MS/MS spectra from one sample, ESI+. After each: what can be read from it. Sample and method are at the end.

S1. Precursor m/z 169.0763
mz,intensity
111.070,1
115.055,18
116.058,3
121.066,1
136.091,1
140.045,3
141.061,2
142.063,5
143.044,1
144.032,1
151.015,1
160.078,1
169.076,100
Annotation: Tentatively Norharman, c1ccc2c(c1)[nH]c1cnccc12 (C11H8N2, [M+H]+). Likely class: Indoles and derivatives. A better scan would help confirm this. Retention time: 3.1 min.
Ranked candidates for C11H8N2 [M+H]+: Norharman, c1ccc2c(c1)[nH]c1cnccc12 0.55; 5-Carboline, c1ccc2c(c1)[nH]c1ccncc12 0.04; not listed 0.41
Peaks: m/z 115.055 C9H7+ (loss of C2H2N2); m/z 169.076 C11H9N2+ (precursor)

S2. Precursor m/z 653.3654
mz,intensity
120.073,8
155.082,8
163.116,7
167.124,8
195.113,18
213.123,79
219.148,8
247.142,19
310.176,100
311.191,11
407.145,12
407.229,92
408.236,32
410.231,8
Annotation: Tentative composition C34H49N6O7+. Retention time: 3.2 min.
Peaks: m/z 155.082 C7H11N2O2+; m/z 195.113 C10H15N2O2+; m/z 213.123 C10H17N2O3+; m/z 219.148 C13H19N2O+; m/z 310.176 C15H24N3O4+; m/z 311.191 C11H27N4O6+

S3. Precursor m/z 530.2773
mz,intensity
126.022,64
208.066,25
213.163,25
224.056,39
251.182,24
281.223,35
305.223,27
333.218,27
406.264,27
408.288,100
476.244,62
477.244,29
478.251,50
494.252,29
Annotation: Tentative composition C26H44NO8S+. Likely class: Steroids and steroid derivatives. Retention time: 3.7 min.
Peaks: m/z 208.066 C7H14NO4S+; m/z 213.163 C16H21+; m/z 251.182 C16H27S+; m/z 305.223 C23H29+; m/z 333.218 C24H29O+; m/z 406.264 C20H40NO5S+; m/z 476.244 C26H38NO5S+ (loss of 3 H2O); m/z 478.251 C22H40NO8S+ (loss of C4H4); m/z 494.252 C26H40NO6S+ (loss of 2 H2O)

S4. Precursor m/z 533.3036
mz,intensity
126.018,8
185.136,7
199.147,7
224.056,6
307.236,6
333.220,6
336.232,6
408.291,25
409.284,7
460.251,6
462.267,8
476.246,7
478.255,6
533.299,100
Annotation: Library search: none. Tentative formulas, best first: C29H45N2O5S+, score 0.11. Retention time: 3.8 min.

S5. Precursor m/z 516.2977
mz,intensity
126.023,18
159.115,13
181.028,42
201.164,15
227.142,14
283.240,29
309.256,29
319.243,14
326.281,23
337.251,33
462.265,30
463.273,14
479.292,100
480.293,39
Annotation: Ion formula C26H46NO7S+; adduct and structure open. Likely class: Steroids and steroid derivatives. Retention time: 3.8 min.
Peaks: m/z 126.023 C2H8NO3S+; m/z 159.115 C12H15+; m/z 201.164 C15H21+; m/z 227.142 C16H19O+; m/z 283.240 C21H31+; m/z 309.256 C23H33+; m/z 337.251 C24H33O+; m/z 462.265 C26H40NO4S+ (loss of 3 H2O); m/z 463.273 C23H43O7S+ (loss of C3H3N)

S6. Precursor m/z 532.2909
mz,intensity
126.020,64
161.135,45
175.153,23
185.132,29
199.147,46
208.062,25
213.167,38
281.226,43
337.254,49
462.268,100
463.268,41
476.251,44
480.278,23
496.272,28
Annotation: Tentative composition C26H46NO8S+. Likely class: Steroids and steroid derivatives. Retention time: 3.8 min.
Peaks: m/z 126.020 C2H8NO3S+; m/z 161.135 C9H21S+; m/z 175.153 C10H23S+; m/z 185.132 C14H17+; m/z 199.147 C15H19+; m/z 213.167 C13H25S+; m/z 281.226 C21H29+; m/z 496.272 C26H42NO6S+ (loss of 2 H2O)

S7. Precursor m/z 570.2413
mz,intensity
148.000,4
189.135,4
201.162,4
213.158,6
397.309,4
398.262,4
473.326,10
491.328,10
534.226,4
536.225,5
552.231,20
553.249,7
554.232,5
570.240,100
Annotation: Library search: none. Formula: undetermined. Losses from the precursor: H2O to 552.231. Retention time: 4.0 min.

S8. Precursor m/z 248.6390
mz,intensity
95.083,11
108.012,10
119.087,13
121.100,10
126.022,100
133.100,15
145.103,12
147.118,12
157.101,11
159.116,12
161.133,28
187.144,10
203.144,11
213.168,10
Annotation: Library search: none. Formula: undetermined. Retention time: 4.0 min.

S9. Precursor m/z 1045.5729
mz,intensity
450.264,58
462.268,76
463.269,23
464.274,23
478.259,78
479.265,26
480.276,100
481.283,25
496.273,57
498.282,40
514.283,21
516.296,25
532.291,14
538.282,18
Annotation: Tentative composition C52H89N2O15S2+. Another ion of the same compound would help confirm this. Retention time: 4.0 min.

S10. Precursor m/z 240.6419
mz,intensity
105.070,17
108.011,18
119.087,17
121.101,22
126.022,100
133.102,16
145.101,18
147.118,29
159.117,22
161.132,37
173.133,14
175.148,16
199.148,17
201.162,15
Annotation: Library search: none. Formula: undetermined. Retention time: 4.1 min.

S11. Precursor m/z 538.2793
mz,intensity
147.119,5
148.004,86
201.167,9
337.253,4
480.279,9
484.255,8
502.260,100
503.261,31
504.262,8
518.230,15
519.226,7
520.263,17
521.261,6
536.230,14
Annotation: C26H45NNaO7S+; most likely C26H45NO7S as [M+Na]+. No structure assigned. Likely class: Steroids and steroid derivatives. Retention time: 4.2 min.
Ranked candidates for C26H45NO7S [M+Na]+: taurohyocholic acid, CC(CCC(=O)NCCS(=O)(=O)O)C1CCC2C3C(O)C(O)C4CC(O)CCC4(C)C3CCC12C 0.30; CC(CCC(=O)NCCS(=O)(=O)O)C1CCC2C3C(O)CC4CC(O)CCC4(C)C3C(O)CC12C 0.04; CC(CCC(=O)NCCS(=O)(=O)O)C1CCC2C3CC(O)C4CC(O)CCC4(C)C3CC(O)C12C 0.04; not listed 0.62
Peaks: m/z 147.119 C8H19S+; m/z 201.167 C12H25S+

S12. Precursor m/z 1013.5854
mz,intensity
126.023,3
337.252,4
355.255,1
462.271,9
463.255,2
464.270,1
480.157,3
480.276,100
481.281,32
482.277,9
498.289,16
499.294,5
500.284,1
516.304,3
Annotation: Tentative composition C52H89N2O13S2+. Another ion of the same compound would help confirm this. Retention time: 4.2 min.

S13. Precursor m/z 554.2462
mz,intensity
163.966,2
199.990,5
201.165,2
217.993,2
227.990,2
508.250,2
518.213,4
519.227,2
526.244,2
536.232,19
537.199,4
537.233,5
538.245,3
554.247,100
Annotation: Tentative composition C29H36N3O8+. A better scan would help confirm this. Retention time: 4.3 min.

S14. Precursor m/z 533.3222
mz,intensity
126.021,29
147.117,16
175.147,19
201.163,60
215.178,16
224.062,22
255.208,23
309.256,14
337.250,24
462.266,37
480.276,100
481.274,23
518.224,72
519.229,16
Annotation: Tentatively CC(CC(O)C(=O)NCCS(=O)(=O)O)C1CCC2C3C(O)CC4CC(O)CCC4(C)C3CCC12C (C26H45NO7S, [M+NH4]+). Likely class: Steroids and steroid derivatives. Retention time: 4.3 min.
Ranked candidates for C26H45NO7S [M+NH4]+: CC(CC(O)C(=O)NCCS(=O)(=O)O)C1CCC2C3C(O)CC4CC(O)CCC4(C)C3CCC12C 0.58; CC(O)(CCC(=O)NCCS(=O)(=O)O)C1CCC2C3C(O)CC4CC(O)CCC4(C)C3CCC21C (in silico) 0.03; not listed 0.39
Peaks: m/z 126.021 C2H8NO3S+; m/z 147.117 C11H15+; m/z 175.147 C13H19+; m/z 201.163 C15H21+; m/z 215.178 C16H23+; m/z 462.266 C26H40NO4S+ (loss of H9NO3); m/z 480.276 C26H42NO5S+ (loss of 2 H2O + NH3); m/z 481.274 C25H41N2O5S+ (loss of CH8O2)

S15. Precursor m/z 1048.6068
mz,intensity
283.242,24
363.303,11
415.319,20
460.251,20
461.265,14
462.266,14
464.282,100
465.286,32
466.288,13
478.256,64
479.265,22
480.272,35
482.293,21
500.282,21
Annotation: Tentative composition C52H94N3O14S2+. Another ion of the same compound would help confirm this. Retention time: 4.4 min.

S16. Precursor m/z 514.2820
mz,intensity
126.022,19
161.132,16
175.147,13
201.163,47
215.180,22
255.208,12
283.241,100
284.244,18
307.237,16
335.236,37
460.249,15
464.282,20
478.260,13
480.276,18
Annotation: C26H44NO7S+; most likely C26H43NO7S as [M+H]+. No structure assigned. Likely class: Steroids and steroid derivatives. Retention time: 4.4 min.
Ranked candidates for C26H43NO7S [M+H]+: CC(CC(=O)C(=O)NCCS(=O)(=O)O)C1CCC2C3C(O)CC4CC(O)CCC4(C)C3CCC12C (in silico) 0.15; CC(C=CC(=O)NCCS(=O)(=O)O)C1CCC2C3C(O)C(O)C4CC(O)CCC4(C)C3CCC12C 0.04; not listed 0.81
Peaks: m/z 126.022 C2H8NO3S+; m/z 161.132 C12H17+; m/z 175.147 C13H19+; m/z 201.163 C15H21+; m/z 215.180 C16H23+; m/z 255.208 C19H27+; m/z 283.241 C21H31+; m/z 335.236 C24H31O+; m/z 460.249 C26H38NO4S+ (loss of 3 H2O); m/z 478.260 C26H40NO5S+ (loss of 2 H2O)

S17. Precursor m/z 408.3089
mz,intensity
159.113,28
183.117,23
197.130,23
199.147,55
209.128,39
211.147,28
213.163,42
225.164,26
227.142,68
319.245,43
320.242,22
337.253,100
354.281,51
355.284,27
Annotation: C24H42NO4+; most likely C24H41NO4 as [M+H]+. No structure assigned. Likely class: Steroids and steroid derivatives. Retention time: 4.6 min.
Ranked candidates for C24H41NO4 [M+H]+: CC(CCC(N)=O)C1CCC2C3C(O)CC4CC(O)CCC4(C)C3CC(O)C12C 0.45; CC(CCC(=O)O)C1CCC2C3C(O)CC4CC(N)CCC4(C)C3CC(O)C12C 0.05; not listed 0.50
Peaks: m/z 183.117 C14H15+; m/z 197.130 C15H17+; m/z 199.147 C15H19+; m/z 211.147 C16H19+; m/z 213.163 C16H21+; m/z 319.245 C24H31+ (loss of H11NO4); m/z 337.253 C24H33O+ (loss of H9NO3); m/z 354.281 C24H36NO+ (loss of 3 H2O); m/z 355.284 C21H39O4+ (loss of C3H3N)

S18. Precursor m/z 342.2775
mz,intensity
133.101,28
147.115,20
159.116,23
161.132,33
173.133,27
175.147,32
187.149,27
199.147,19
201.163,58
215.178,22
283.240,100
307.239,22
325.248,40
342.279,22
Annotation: C23H36NO+; most likely C23H39NO3 as [M+H-2H2O]+. No structure assigned. Likely class: Steroids and steroid derivatives. Retention time: 4.7 min.
Ranked candidates for C23H39NO3 [M+H-2H2O]+: CC(CC(N)=O)C1CCC2C3C(O)CC4CC(O)CCC4(C)C3CCC12C 0.29; CC(CC(N)=O)C1CCC2C3CCC4CC(O)CCC4(C)C3CC(O)C12C 0.26; not listed 0.45
Peaks: m/z 133.101 C10H13+; m/z 159.116 C12H15+; m/z 161.132 C12H17+; m/z 173.133 C13H17+; m/z 175.147 C13H19+; m/z 187.149 C14H19+; m/z 199.147 C15H19+; m/z 201.163 C15H21+; m/z 215.178 C16H23+; m/z 283.240 C21H31+ (loss of C2H5NO); m/z 307.239 C23H31+ (loss of H2O + NH3); m/z 342.279 C23H36NO+ (precursor)

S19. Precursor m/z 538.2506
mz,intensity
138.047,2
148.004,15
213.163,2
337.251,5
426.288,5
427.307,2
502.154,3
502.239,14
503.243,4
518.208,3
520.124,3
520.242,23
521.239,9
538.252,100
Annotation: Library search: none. Formula: undetermined. Losses from the precursor: H2O to 520.242. Retention time: 4.7 min.

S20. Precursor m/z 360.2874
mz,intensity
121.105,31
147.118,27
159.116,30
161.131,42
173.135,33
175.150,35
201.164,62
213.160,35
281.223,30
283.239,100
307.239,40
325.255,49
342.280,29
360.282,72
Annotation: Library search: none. Tentative formulas, best first: C23H38NO2+, score 0.93. Top candidate: [M+H]+ of C23H37NO2. Assuming C23H38NO2+: assigned ions: 342.280 C23H36NO+, 325.255 C23H33O+, 307.239 C23H31+, 283.239 C21H31+, 281.223 C21H29+, 201.164 C15H21+, 175.150 C13H19+, 161.131 C12H17+, 159.116 C12H15+, 147.118 C11H15+. Losses from the precursor: H2O to 342.280. Retention time: 4.7 min.

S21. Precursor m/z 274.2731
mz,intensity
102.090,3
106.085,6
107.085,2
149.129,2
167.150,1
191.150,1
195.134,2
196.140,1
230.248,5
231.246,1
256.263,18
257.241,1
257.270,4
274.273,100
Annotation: C16H36NO2+; most likely C16H35NO2 as [M+H]+. No structure assigned. Retention time: 4.8 min.
Ranked candidates: Lauryldiethanolamine, CCCCCCCCCCCCN(CCO)CCO as [M+H]+ 0.07; Palmitic acid, CCCCCCCCCCCCCCCC(=O)O as [M+NH4]+ 0.04; not listed 0.89
Peaks: m/z 102.090 C5H12NO+; m/z 106.085 C4H12NO2+; m/z 230.248 C14H32NO+ (loss of C2H4O); m/z 256.263 C16H34NO+ (loss of H2O); m/z 274.273 C16H36NO2+ (precursor)

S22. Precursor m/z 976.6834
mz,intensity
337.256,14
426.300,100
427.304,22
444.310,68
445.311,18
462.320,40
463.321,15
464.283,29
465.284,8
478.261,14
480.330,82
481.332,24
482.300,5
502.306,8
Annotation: Tentative composition C54H94N3O12+. Another ion of the same compound would help confirm this. Retention time: 4.8 min.
Peaks: m/z 337.256 C17H37O6+

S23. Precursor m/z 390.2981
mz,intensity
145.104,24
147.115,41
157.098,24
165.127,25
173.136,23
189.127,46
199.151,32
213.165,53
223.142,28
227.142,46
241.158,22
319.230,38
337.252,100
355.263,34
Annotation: Tentative composition C24H40NO3+. Retention time: 4.8 min.

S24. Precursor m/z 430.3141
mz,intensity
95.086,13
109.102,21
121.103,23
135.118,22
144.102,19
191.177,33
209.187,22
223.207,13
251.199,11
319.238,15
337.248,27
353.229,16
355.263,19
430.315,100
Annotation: Probably CAR 16:1;O2, C23H43NO6, as [M+H]+. A better scan would help confirm this. Retention time: 4.8 min.
Peaks: m/z 95.086 C7H11+; m/z 109.102 C8H13+; m/z 135.118 C10H15+; m/z 144.102 C7H14NO2+; m/z 191.177 C14H23+; m/z 223.207 C15H27O+; m/z 251.199 C16H27O2+; m/z 353.229 C20H33O5+ (loss of C3H11NO); m/z 430.315 C23H44NO6+ (precursor)

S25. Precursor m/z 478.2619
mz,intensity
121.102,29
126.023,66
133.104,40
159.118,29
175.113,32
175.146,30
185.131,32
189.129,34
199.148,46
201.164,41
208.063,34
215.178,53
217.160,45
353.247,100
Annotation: Tentative composition C26H40NO5S+. Likely class: Steroids and steroid derivatives. Retention time: 4.8 min.
Peaks: m/z 121.102 C9H13+; m/z 126.023 C2H8NO3S+; m/z 133.104 C7H17S+; m/z 159.118 C12H15+; m/z 175.113 C12H15O+; m/z 185.131 C14H17+; m/z 199.148 C15H19+; m/z 201.164 C15H21+; m/z 208.063 C7H14NO4S+; m/z 215.178 C16H23+

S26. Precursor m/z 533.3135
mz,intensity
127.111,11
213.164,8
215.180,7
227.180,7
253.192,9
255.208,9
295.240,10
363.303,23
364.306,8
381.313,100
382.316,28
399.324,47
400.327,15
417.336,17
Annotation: Ion formula C27H49O8S+; adduct and structure open. Much of the strong signal is not assigned to this ion. Retention time: 5.0 min.

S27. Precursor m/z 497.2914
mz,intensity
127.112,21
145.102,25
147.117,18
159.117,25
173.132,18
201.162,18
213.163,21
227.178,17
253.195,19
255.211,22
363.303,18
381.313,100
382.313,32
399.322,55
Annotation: Ion formula C27H45O6S+; adduct and structure open. Likely class: Steroids and steroid derivatives. Retention time: 5.0 min.
Peaks: m/z 127.112 C8H15O+; m/z 145.102 C11H13+; m/z 147.117 C11H15+; m/z 159.117 C12H15+; m/z 173.132 C13H17+; m/z 201.162 C15H21+; m/z 213.163 C16H21+; m/z 227.178 C17H23+; m/z 253.195 C19H25+; m/z 255.211 C19H27+; m/z 399.322 C27H43O2+ (loss of H2O4S)

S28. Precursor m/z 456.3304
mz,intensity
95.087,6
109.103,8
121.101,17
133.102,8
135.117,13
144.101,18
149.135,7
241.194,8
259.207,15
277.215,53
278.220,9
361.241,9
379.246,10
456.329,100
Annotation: Tentative composition C25H46NO6+. Retention time: 5.0 min.
Peaks: m/z 95.087 C7H11+; m/z 121.101 C9H13+; m/z 133.102 C10H13+; m/z 135.117 C10H15+; m/z 144.101 C7H14NO2+; m/z 241.194 C18H25+; m/z 277.215 C18H29O2+; m/z 379.246 C22H35O5+ (loss of C3H11NO); m/z 456.329 C25H46NO6+ (precursor)

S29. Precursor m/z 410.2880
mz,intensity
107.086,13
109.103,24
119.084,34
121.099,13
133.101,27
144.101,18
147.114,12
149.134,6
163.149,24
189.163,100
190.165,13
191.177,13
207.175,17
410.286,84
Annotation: C23H40NO5+; most likely C23H39NO5 as [M+H]+. No structure assigned. Retention time: 5.0 min.
Peaks: m/z 107.086 C8H11+; m/z 119.084 C9H11+; m/z 133.101 C10H13+; m/z 144.101 C7H14NO2+; m/z 163.149 C12H19+; m/z 189.163 C14H21+; m/z 207.175 C14H23O+; m/z 410.286 C23H40NO5+ (precursor)

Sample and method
Source given for the study: animalia
MS platform: maXis
Preparation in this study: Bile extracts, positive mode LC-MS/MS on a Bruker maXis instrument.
Method: positive mode LC-MS/MS, maXis
Material: bile
Data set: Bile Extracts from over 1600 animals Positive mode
Keywords: Bile Acids, Animals, Bile Salts
MassIVE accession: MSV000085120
